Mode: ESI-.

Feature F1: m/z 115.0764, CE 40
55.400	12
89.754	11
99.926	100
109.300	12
Ion formula probably C6H11O2-. This scan alone may not settle the call. Much of the strong signal is not assigned to this ion. Observed at 25.1 min.

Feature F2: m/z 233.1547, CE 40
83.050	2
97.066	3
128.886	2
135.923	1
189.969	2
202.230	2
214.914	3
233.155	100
Ion formula probably C15H21O2-. Observed at 25.1 min.

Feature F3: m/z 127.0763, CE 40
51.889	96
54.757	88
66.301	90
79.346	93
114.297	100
The ion is C7H11O2-. Possibly formed in the source. The spectrum may be mixed. Observed at 25.1 min.

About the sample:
Instrument: Thermo Q Exactive HF-X Orbitrap
Run type: pooled QC
Method: negative ion data-dependent MS/MS
Sample: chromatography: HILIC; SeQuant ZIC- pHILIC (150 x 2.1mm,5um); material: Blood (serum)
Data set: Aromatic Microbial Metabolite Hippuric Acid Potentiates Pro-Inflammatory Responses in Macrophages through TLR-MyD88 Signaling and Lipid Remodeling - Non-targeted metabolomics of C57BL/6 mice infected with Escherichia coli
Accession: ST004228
